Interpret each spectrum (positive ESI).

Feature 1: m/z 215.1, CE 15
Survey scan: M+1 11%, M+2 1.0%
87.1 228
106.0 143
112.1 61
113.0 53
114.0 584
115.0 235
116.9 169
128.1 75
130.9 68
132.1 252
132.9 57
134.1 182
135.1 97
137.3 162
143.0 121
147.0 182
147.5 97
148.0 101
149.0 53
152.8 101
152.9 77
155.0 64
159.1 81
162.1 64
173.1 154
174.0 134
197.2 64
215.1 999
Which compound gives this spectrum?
Best ion formula, uncertain: C15H19O+. This spectrum alone may not be enough to confirm it. RT 437 s.

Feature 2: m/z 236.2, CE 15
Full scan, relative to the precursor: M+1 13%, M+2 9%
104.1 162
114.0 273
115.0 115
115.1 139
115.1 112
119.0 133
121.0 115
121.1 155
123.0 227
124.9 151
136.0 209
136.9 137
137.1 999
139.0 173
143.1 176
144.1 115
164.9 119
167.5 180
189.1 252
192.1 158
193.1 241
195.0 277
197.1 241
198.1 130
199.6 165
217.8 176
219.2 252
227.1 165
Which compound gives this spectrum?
Best ion formula, uncertain: C12H22N5+. This spectrum alone may not be enough to confirm it. RT 445 s.

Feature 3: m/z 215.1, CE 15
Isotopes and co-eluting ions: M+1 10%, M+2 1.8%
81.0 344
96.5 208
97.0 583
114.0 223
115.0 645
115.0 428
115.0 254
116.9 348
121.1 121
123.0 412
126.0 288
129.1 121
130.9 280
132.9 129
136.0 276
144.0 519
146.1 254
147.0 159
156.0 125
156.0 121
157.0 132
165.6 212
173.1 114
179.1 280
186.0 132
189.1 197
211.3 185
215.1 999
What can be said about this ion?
Best ion formula, uncertain: C15H19O+. This spectrum alone may not be enough to confirm it. RT 445 s.

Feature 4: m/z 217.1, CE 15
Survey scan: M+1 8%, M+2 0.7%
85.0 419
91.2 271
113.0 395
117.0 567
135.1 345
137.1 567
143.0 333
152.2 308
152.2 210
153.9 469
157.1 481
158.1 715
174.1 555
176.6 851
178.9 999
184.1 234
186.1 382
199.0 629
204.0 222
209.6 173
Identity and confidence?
Best ion formula, uncertain: C14H17O2+. This spectrum alone may not be enough to confirm it. RT 373 s.

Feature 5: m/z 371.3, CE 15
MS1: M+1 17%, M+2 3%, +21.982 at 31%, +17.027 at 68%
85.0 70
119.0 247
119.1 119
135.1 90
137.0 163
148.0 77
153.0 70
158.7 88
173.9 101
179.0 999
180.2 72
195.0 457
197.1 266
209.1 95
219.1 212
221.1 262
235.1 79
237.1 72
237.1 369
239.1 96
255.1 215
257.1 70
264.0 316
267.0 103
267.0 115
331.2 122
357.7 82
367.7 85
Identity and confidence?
Best ion formula, uncertain: C24H35O3+. This spectrum alone may not be enough to confirm it. RT 441 s.

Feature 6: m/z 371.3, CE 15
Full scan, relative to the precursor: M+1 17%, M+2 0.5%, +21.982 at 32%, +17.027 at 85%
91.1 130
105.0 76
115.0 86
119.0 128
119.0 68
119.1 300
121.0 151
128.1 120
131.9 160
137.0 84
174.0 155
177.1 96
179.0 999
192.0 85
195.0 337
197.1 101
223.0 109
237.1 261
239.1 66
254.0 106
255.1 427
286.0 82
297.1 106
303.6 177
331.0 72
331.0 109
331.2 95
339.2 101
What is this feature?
Best ion formula, uncertain: C24H35O3+. This spectrum alone may not be enough to confirm it. RT 438 s.

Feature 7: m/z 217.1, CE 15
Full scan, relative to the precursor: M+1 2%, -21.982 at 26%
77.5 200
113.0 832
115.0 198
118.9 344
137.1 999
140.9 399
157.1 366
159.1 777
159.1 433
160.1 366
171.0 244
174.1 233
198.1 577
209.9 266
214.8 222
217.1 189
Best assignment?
Best ion formula, uncertain: C14H17O2+. This spectrum alone may not be enough to confirm it. RT 366 s.

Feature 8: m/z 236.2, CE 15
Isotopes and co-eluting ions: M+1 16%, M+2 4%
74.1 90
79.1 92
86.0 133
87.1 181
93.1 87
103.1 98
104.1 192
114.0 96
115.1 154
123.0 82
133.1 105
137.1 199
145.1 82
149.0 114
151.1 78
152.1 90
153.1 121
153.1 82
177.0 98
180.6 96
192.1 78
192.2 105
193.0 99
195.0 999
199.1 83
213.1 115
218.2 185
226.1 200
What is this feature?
Best ion formula, uncertain: C12H22N5+. This spectrum alone may not be enough to confirm it. RT 470 s.

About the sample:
Instrument: Waters SYNAPT G2-S
